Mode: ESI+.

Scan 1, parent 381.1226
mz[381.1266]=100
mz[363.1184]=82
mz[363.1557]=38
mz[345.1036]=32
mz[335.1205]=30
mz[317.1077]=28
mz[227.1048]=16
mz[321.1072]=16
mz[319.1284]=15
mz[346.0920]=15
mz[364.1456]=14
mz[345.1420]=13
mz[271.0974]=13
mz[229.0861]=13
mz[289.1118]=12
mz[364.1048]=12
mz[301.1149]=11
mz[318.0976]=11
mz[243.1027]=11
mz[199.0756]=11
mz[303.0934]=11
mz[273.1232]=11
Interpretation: Losses from the precursor: CH2O2 + H2O to 317.1077. No formula scored well. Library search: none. It comes off at 2.2 min.

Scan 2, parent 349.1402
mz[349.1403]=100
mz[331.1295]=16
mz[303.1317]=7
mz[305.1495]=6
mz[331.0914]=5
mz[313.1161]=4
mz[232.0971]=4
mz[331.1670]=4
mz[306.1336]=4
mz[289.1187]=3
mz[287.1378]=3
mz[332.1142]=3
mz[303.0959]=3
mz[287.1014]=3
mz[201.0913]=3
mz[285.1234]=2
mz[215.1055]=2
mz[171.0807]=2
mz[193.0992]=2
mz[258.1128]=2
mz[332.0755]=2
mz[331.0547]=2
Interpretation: Tentative composition C17H21N2O6+. A better scan would help confirm this. Confidence 0.80. It comes off at 2.1 min.
Peaks:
- 171.0807 C12H11O+
- 201.0913 C13H13O2+
- 232.0971 C13H14NO3+
- 258.1128 C15H16NO3+ (C2H5NO3 lost)
- 285.1234 C16H17N2O3+ (CH2O2 + H2O lost)
- 289.1187 C15H17N2O4+ (C2H4O2 lost)
- 305.1495 C16H21N2O4+ (CO2 lost)
- 306.1336 C16H20NO5+ (HNCO lost)
- 331.1295 C17H19N2O5+ (H2O lost)
- 349.1403 C17H21N2O6+ precursor

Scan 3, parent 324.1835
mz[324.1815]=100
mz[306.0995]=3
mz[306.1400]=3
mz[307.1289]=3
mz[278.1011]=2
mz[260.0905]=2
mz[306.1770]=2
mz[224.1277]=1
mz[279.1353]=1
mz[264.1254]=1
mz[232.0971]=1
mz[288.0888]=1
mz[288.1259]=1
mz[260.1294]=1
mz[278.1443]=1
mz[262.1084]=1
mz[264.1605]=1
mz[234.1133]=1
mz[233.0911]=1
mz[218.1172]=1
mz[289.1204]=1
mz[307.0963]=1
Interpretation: No formula scored well. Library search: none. It comes off at 2.1 min.

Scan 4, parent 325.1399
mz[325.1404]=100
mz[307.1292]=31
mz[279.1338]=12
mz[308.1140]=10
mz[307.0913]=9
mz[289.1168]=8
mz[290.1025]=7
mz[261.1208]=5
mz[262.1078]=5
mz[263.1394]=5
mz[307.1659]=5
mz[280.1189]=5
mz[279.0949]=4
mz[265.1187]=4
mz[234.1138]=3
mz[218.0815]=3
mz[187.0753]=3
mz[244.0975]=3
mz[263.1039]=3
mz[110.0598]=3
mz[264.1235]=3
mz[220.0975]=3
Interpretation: C15H21N2O6+; most likely C15H20N2O6 as [M+H]+. No structure assigned. Confidence 0.73. It comes off at 2.1 min.
Peaks:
- 110.0598 C6H8NO+
- 187.0753 C12H11O2+
- 218.0815 C12H12NO3+
- 220.0975 C12H14NO3+
- 244.0975 C14H14NO3+ (CH7NO3 lost)
- 262.1078 C14H16NO4+ (CH5NO2 lost)
- 263.1394 C14H19N2O3+ (CH2O3 lost)
- 264.1235 C14H18NO4+ (CH3NO2 lost)
- 265.1187 C13H17N2O4+ (C2H4O2 lost)
- 279.1338 C14H19N2O4+ (CH2O2 lost)
- 280.1189 C14H18NO5+ (CH3NO lost)
- 290.1025 C15H16NO5+ (H2O + NH3 lost)
- 307.1292 C15H19N2O5+ (H2O lost)
- 308.1140 C15H18NO6+ (NH3 lost)
- 325.1404 C15H21N2O6+ precursor

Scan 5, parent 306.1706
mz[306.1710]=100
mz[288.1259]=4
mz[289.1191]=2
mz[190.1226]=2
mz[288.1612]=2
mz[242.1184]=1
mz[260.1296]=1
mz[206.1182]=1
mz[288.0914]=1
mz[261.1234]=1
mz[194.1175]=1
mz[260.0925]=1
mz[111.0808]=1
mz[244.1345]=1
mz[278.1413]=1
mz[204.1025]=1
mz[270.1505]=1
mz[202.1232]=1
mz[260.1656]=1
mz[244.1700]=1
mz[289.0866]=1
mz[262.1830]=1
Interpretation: The ion is C17H24NO4+. A better scan would help confirm this. It comes off at 2.1 min.

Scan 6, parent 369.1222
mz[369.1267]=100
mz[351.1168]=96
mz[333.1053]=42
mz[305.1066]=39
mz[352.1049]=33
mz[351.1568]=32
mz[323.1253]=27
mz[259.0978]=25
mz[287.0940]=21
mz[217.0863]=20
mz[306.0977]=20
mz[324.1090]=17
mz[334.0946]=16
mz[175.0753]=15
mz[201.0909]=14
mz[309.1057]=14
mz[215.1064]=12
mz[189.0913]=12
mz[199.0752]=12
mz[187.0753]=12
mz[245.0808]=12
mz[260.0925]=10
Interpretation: Losses from the precursor: CH2O2 + H2O to 305.1066. No formula scored well. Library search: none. It comes off at 2.0 min.

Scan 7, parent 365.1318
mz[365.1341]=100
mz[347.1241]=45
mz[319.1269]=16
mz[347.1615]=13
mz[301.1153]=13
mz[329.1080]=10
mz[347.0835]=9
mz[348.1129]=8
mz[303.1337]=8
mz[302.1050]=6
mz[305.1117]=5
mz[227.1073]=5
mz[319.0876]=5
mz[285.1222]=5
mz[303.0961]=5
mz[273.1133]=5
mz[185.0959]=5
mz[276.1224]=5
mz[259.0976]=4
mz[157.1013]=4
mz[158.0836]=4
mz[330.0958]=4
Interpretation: Tentative composition C15H22N2NaO7+. Another ion of the same compound would help confirm this. It comes off at 2.1 min.

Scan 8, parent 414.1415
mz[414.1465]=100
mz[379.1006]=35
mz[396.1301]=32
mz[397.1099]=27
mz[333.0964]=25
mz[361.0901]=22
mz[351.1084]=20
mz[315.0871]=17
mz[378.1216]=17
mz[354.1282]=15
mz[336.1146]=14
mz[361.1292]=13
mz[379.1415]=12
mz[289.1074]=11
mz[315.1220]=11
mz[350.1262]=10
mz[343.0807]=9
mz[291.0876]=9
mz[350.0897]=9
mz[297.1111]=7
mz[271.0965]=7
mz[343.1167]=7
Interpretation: Losses from the precursor: H2O to 396.1301, 2 H2O to 378.1216, CH2O2 + H2O to 350.1262. No formula scored well. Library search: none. It comes off at 2.1 min.

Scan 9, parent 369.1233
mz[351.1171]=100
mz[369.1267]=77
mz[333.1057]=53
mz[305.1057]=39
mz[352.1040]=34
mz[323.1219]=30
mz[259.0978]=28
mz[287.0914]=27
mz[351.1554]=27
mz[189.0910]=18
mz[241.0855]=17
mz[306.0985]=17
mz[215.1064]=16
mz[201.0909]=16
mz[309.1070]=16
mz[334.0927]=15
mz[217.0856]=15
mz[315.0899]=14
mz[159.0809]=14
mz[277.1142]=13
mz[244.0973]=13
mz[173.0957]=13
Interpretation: Likely metal adduct ion. Confidence 0.52. It comes off at 2.1 min.

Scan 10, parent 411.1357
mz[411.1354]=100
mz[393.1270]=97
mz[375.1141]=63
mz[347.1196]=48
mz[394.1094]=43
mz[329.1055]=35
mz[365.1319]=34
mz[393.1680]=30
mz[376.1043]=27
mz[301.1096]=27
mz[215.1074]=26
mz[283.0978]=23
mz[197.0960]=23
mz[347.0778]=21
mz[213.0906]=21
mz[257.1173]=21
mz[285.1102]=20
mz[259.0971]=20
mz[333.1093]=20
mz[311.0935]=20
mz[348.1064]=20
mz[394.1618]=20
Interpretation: Losses from the precursor: NH3 to 394.1094, 2 H2O to 375.1141, CH2O2 + H2O to 347.1196. No formula scored well. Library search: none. It comes off at 2.1 min.

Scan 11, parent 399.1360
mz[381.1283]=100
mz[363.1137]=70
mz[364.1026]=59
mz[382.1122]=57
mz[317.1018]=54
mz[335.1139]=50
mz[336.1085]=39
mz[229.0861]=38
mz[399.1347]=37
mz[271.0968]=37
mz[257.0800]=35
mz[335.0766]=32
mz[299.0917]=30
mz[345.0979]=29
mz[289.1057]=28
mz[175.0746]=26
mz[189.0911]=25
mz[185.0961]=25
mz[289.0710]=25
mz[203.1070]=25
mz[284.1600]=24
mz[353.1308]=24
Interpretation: Losses from the precursor: CH2O2 to 353.1308. No formula scored well. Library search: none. It comes off at 2.1 min.

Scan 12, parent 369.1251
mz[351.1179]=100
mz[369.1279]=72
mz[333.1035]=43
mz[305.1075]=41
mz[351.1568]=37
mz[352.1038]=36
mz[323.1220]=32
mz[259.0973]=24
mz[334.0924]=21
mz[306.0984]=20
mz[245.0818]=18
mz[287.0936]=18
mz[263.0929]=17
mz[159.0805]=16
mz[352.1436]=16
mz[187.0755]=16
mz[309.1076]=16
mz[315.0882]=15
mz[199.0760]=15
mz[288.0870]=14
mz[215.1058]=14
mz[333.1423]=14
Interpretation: Likely metal adduct ion. Confidence 0.52. It comes off at 2.1 min.

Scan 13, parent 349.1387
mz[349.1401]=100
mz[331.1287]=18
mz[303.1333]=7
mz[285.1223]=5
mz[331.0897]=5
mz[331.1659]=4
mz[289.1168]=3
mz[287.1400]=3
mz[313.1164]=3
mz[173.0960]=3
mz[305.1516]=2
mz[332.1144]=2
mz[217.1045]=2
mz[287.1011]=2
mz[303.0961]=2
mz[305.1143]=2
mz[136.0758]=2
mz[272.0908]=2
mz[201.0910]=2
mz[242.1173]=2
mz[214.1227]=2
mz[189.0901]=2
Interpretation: Tentative composition C17H21N2O6+. Confidence 0.89. It comes off at 2.1 min.
Peaks:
- 136.0758 C8H10NO+
- 173.0960 C12H13O+
- 189.0901 C12H13O2+
- 201.0910 C13H13O2+
- 214.1227 C14H16NO+
- 242.1173 C15H16NO2+
- 272.0908 C15H14NO4+ (C2H7NO2 lost)
- 287.1400 C16H19N2O3+ (CH2O3 lost)
- 303.1333 C16H19N2O4+ (CH2O2 lost)
- 305.1143 C15H17N2O5+ (C2H4O lost)
- 331.1287 C17H19N2O5+ (H2O lost)
- 349.1401 C17H21N2O6+ precursor

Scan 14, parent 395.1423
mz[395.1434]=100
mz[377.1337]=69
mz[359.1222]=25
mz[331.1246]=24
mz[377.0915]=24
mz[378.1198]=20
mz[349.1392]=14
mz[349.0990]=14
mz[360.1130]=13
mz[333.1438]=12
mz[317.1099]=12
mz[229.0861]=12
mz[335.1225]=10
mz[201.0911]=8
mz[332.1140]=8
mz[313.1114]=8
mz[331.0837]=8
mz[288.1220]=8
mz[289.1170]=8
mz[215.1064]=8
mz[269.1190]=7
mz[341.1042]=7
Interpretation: Losses from the precursor: 2 H2O to 359.1222, C2H4O2 to 335.1225. Tentative formulas, best first: C19H24FN2O4S+, score 0.18. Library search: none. It comes off at 2.2 min.

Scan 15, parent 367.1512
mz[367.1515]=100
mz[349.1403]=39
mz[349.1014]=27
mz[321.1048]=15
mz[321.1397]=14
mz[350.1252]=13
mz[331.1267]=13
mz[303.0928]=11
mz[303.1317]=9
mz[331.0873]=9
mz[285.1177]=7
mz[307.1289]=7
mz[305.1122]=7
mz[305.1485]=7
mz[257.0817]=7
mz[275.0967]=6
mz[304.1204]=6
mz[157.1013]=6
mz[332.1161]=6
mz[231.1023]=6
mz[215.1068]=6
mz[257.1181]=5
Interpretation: Tentative composition C17H23N2O7+. A better scan would help confirm this. Confidence 0.68. It comes off at 2.1 min.
Peaks:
- 157.1013 C12H13+
- 215.1068 C14H15O2+
- 231.1023 C14H15O3+
- 257.0817 C15H13O4+
- 257.1181 C16H17O3+
- 303.1317 C13H21NO7+•
- 305.1122 C15H17N2O5+ (C2H6O2 lost)
- 305.1485 C16H21N2O4+ (CH2O3 lost)
- 307.1289 C15H19N2O5+ (C2H4O2 lost)
- 349.1403 C17H21N2O6+ (H2O lost)
- 367.1515 C17H23N2O7+ precursor

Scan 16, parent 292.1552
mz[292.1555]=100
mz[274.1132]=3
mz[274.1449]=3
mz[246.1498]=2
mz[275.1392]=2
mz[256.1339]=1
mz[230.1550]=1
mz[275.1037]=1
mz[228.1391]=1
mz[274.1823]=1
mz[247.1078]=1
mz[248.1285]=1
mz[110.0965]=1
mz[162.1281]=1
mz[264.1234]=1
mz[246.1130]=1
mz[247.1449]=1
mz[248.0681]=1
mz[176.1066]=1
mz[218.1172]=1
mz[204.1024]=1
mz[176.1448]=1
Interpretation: The ion is C16H22NO4+. It comes off at 2.0 min.

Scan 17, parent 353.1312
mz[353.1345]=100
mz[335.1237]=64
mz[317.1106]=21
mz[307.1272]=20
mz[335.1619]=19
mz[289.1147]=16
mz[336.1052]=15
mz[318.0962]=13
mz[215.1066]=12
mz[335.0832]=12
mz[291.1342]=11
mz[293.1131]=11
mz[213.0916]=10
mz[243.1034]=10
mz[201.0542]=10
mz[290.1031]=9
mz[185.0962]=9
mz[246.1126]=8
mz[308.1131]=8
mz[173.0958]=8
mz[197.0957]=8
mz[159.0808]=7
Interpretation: Reads as calcium adduct ion (CaC11H27N3O5S+). Confidence 0.66. It comes off at 2.1 min.

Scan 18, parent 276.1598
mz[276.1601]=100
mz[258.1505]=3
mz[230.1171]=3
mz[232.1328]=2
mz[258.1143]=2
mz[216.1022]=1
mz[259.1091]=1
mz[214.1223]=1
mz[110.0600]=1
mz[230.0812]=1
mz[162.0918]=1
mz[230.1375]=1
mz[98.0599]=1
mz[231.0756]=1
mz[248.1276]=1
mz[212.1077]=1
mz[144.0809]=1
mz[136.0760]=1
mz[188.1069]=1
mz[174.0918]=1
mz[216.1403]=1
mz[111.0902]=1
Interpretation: Tentative composition C16H22NO3+. A better scan would help confirm this. Confidence 0.80. It comes off at 2.0 min.
Peaks:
- 98.0599 C5H8NO+
- 110.0600 C6H8NO+
- 136.0760 C8H10NO+
- 144.0809 C10H10N+
- 162.0918 C10H12NO+
- 174.0918 C11H12NO+
- 188.1069 C12H14NO+ (C4H8O2 lost)
- 212.1077 C14H14NO+ (C2H8O2 lost)
- 214.1223 C14H16NO+ (C2H6O2 lost)
- 216.1022 C13H14NO2+ (C3H8O lost)
- 230.1171 C14H16NO2+ (C2H6O lost)
- 232.1328 C14H18NO2+ (C2H4O lost)
- 248.1276 C14H18NO3+ (C2H4 lost)
- 276.1601 C16H22NO3+ precursor
Structure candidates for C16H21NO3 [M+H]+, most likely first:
- 0.07 Annotine, CC12CC34C5CCCN3CC=CC4(O)C1CC5OC2=O
- 0.06 O=C1CC2=C(CCCN3CCC4=CCC(O)CC423)CO1
- 0.03 Annotinine, CC1CC23C4CCCN2CC2OC2C13C1CC4OC1=O
- 0.84 something else

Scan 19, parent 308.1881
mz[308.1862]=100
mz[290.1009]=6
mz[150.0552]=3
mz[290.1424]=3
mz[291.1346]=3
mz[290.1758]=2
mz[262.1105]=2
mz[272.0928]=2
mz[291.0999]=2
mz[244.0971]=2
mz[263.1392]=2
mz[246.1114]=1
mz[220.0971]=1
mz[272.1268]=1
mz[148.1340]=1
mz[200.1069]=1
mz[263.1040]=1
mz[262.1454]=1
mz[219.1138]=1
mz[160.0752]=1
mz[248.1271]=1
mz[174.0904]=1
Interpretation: Losses from the precursor: C2H6O to 262.1454. No formula scored well. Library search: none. It comes off at 2.1 min.

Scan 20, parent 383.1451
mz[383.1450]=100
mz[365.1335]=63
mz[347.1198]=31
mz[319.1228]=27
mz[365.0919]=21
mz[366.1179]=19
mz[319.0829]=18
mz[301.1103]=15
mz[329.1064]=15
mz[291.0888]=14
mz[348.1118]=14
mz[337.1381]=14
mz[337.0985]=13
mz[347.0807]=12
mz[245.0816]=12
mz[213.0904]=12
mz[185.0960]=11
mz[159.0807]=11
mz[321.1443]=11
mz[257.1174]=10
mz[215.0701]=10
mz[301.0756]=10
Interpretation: Tentative composition C17H23N2O8+. Confidence 0.66. It comes off at 2.1 min.
Peaks:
- 159.0807 C11H11O+
- 185.0960 C13H13O+
- 213.0904 C14H13O2+
- 215.0701 C13H11O3+
- 245.0816 C14H13O4+
- 257.1174 C16H17O3+
- 321.1443 C16H21N2O5+ (CH2O3 lost)
- 365.1335 C17H21N2O7+ (H2O lost)
- 366.1179 C17H20NO8+ (NH3 lost)
- 383.1450 C17H23N2O8+ precursor

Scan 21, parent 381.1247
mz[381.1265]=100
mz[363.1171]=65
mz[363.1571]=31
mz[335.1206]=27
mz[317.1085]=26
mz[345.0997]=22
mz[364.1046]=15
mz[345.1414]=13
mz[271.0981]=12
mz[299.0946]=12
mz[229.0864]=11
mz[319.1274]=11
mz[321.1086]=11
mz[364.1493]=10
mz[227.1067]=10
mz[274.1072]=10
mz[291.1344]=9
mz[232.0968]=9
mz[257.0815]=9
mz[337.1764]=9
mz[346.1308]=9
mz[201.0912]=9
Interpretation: Losses from the precursor: CH2O2 to 335.1206, CH2O2 + H2O to 317.1085. No formula scored well. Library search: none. It comes off at 2.1 min.

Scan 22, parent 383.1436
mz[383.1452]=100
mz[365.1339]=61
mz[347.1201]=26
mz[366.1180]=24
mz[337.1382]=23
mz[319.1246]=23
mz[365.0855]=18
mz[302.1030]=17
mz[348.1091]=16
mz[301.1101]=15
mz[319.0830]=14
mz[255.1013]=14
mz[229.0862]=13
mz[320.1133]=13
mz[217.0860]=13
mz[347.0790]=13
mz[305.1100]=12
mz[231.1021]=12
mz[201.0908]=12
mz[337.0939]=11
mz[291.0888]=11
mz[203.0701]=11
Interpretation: Tentative composition C17H23N2O8+. Confidence 0.66. It comes off at 2.2 min.
Peaks:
- 201.0908 C13H13O2+
- 203.0701 C12H11O3+
- 217.0860 C13H13O3+
- 229.0862 C14H13O3+
- 231.1021 C14H15O3+
- 255.1013 C16H15O3+
- 302.1030 C16H16NO5+ (CH7NO3 lost)
- 305.1100 C12H19NO8+•
- 320.1133 C16H18NO6+ (CH5NO2 lost)
- 337.1382 C16H21N2O6+ (CH2O2 lost)
- 348.1091 C17H18NO7+ (H2O + NH3 lost)
- 365.1339 C17H21N2O7+ (H2O lost)
- 366.1180 C17H20NO8+ (NH3 lost)
- 383.1452 C17H23N2O8+ precursor

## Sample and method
Source given for the study: environmental samples
Mass spectrometer: Q Exactive
This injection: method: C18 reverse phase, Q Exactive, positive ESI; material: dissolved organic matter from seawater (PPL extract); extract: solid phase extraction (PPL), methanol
Data set: Lab ETNP 2017 and 2018
Keywords: DOM, marine metabolomes
